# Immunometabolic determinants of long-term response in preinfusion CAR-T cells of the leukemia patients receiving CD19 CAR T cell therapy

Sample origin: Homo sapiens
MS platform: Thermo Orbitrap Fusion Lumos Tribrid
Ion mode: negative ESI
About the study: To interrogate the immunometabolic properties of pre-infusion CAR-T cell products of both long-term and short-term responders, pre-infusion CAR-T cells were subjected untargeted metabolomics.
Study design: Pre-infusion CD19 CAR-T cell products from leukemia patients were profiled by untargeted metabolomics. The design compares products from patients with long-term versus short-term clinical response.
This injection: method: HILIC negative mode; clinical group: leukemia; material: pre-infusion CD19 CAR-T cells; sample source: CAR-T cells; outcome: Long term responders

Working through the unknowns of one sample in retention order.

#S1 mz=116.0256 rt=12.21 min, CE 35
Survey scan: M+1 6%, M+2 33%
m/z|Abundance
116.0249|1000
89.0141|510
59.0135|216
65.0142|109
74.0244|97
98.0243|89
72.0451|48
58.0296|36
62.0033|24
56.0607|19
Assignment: C6H2N3-; most likely C6H3N3 as [M-H]-. No structure assigned.

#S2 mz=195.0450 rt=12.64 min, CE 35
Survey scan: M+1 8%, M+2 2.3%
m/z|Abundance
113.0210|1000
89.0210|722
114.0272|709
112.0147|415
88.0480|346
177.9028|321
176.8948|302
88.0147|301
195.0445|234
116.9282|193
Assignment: Tentative composition C5H11N2O4S-. The call may need more than this one scan. Much of the strong signal is not assigned to this ion.

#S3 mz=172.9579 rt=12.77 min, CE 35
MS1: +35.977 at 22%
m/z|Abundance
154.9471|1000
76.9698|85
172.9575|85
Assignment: Likely inorganic or metal-containing ion. This scan alone may not settle the call.

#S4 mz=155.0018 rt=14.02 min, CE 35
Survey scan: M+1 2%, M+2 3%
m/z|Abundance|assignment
59.0134|1000|C2H3O2- (loss of CH4O3S)
Assignment: Tentative composition C3H7O5S-. The call may need more than this one scan.
Structure candidates for C3H8O5S [M-H]-, most likely first: LLQ, O=S(=O)(O)CC(O)CO: 0.45; 2,2-dihydroxypropane-1-sulfonic acid, CC(O)(O)CS(=O)(=O)O: 0.03; not listed: 0.52

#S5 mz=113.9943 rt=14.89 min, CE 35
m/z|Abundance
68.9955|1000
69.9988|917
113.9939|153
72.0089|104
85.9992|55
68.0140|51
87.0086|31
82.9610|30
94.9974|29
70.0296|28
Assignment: No annotation. The spectrum may be mixed.

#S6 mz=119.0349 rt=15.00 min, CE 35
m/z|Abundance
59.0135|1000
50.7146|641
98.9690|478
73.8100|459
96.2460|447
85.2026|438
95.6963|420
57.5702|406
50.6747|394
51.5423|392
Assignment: Composition C4H7O4-; not identified further. Much of the strong signal is not assigned to this ion.
